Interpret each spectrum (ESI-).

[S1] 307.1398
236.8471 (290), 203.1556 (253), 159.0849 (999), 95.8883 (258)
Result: Best ion formula, uncertain: C13H23O8-. Another ion of the same compound would help confirm this. Some main peaks are unassigned, so the spectrum may be mixed. Retention time: 76 s. Energy setting: 30.

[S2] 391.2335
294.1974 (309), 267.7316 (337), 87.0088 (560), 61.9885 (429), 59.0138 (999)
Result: Best ion formula, uncertain: C19H35O8-. Confidence 0.51. The spectrum may be mixed. Retention time: 76 s. Energy setting: 30.
Annotated peaks: 59.0138 C2H3O2-; 87.0088 C3H3O3-

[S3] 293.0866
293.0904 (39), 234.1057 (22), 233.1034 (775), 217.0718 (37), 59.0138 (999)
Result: Formula candidates: C11H17O9- (88% of fragment height). If right, neutral C11H18O9, [M-H]-. The spectrum may be mixed. Retention time: 76 s. Energy setting: 30.

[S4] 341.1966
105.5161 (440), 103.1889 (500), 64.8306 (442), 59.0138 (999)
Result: Composition C18H29O6-; not identified further. A better scan would help confirm this. The spectrum may be mixed. Retention time: 77 s. Energy setting: 30.

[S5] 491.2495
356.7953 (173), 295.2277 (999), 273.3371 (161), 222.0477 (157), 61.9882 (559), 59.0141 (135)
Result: Best ion formula, uncertain: C23H39O11-. Another ion of the same compound would help confirm this. Confidence 0.65. Retention time: 77 s. Energy setting: 30.
Annotated peaks: 59.0141 C2H3O2-; 295.2277 C18H31O3-

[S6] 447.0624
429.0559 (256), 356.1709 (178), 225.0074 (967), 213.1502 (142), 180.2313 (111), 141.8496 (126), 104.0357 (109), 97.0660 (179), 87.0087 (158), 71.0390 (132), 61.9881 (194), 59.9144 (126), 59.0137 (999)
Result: Formula candidates: C17H20ClN2O8S- (57% of fragment height). The spectrum may be mixed. Retention time: 77 s. Energy setting: 30.

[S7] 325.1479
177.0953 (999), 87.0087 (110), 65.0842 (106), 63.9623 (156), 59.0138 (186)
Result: Formula candidates: C17H25O4S- (87% of fragment height). The spectrum may be mixed. Retention time: 77 s. Energy setting: 30.

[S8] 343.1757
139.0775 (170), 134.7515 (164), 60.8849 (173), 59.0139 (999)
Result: Composition C17H27O7-; not identified further. Confidence 0.99. The spectrum may be mixed. Retention time: 77 s. Energy setting: 30.
Annotated peaks: 59.0139 C2H3O2-

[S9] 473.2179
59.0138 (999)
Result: Best ion formula, uncertain: C26H33O8-. A better scan would help confirm this. Confidence 0.82. Retention time: 78 s. Energy setting: 30.
Annotated peaks: 59.0138 C2H3O2-

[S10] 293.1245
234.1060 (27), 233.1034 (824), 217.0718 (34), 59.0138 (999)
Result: Best ion formula, uncertain: C12H21O8-. Another ion of the same compound would help confirm this. Confidence 0.78. Retention time: 78 s. Energy setting: 30.
Annotated peaks: 59.0138 C2H3O2-; 233.1034 C10H17O6- (C2H4O2 lost)

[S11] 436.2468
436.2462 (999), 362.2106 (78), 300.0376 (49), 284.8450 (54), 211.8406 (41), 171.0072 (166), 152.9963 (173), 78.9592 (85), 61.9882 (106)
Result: Best ion formula, uncertain: C20H39NO7P-. Class: Glycerophospholipids. Confidence 0.73. Retention time: 78 s. Energy setting: 30.
Annotated peaks: 78.9592 O3P-; 152.9963 C3H6O5P-; 171.0072 C3H8O6P-; 362.2106 C17H33NO5P- (C3H6O2 lost); 436.2462 precursor

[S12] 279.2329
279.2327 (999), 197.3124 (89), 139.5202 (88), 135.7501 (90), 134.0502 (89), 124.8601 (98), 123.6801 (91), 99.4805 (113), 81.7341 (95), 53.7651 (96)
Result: Composition C18H31O2-; not identified further. A better scan would help confirm this. The spectrum may be mixed. Retention time: 78 s. Energy setting: 30.

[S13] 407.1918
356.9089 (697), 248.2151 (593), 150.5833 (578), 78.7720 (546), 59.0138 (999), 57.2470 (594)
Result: Best ion formula, uncertain: C18H31O10-. Some main peaks are unassigned, so the spectrum may be mixed. Retention time: 78 s. Energy setting: 30.

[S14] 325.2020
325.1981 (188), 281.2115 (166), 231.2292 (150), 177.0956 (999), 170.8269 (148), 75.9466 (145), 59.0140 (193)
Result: Best ion formula, uncertain: C18H29O5-. Another ion of the same compound would help confirm this. Some main peaks are unassigned, so the spectrum may be mixed. The spectrum may be mixed. Retention time: 78 s. Energy setting: 30.

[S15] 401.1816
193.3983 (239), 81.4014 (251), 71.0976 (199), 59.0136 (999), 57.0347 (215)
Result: Best ion formula, uncertain: C19H29O9-. Confidence 0.67. The spectrum may be mixed. Retention time: 79 s. Energy setting: 30.
Annotated peaks: 57.0347 C3H5O-; 59.0136 C2H3O2-

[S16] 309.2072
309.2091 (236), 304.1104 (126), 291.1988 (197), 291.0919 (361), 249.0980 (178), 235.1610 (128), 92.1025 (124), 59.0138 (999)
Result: Best ion formula, uncertain: C18H29O4-. A better scan would help confirm this. The spectrum may be mixed. Retention time: 79 s. Energy setting: 30.

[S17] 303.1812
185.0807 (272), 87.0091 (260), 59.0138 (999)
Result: Best ion formula, uncertain: C15H27O6-. Confidence 0.57. The spectrum may be mixed. Retention time: 79 s. Energy setting: 30.
Annotated peaks: 59.0138 C2H3O2-; 87.0091 C3H3O3-

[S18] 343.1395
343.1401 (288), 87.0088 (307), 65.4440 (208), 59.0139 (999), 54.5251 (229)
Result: Composition C16H23O8-; not identified further. Confidence 0.98. The spectrum may be mixed. Retention time: 79 s. Energy setting: 30.
Annotated peaks: 59.0139 C2H3O2-; 87.0088 C3H3O3-; 343.1401 precursor

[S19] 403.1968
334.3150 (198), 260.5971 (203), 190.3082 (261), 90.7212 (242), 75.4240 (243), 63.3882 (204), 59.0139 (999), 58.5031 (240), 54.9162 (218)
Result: Best ion formula, uncertain: C19H31O9-. Some main peaks are unassigned, so the spectrum may be mixed. Retention time: 79 s. Energy setting: 30.

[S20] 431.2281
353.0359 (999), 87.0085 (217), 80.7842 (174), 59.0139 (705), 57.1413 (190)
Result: Best ion formula, uncertain: C21H35O9-. A better scan would help confirm this. Some main peaks are unassigned, so the spectrum may be mixed. The spectrum may be mixed. Retention time: 79 s. Energy setting: 30.

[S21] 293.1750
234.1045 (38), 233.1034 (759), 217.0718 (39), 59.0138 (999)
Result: Best ion formula, uncertain: C17H25O4-. Another ion of the same compound would help confirm this. Confidence 0.57. The spectrum may be mixed. Retention time: 80 s. Energy setting: 30.
Annotated peaks: 59.0138 C2H3O2-

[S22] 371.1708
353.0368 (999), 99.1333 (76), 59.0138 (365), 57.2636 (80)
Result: Best ion formula, uncertain: C18H27O8-. A better scan would help confirm this. Some main peaks are unassigned, so the spectrum may be mixed. The spectrum may be mixed. Retention time: 80 s. Energy setting: 30.

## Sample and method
Organism: Caenorhabditis elegans
Mass spectrometer: Thermo Orbitrap ID-X Tribrid
Medium: NGM plates with OP50, 51 mM NaCl
Method: negative mode lipidomics, C18
Time: day 1 adult
Genotype: osm-8(dr170) mutant
Material: whole worms (day 1 adults)
Sample: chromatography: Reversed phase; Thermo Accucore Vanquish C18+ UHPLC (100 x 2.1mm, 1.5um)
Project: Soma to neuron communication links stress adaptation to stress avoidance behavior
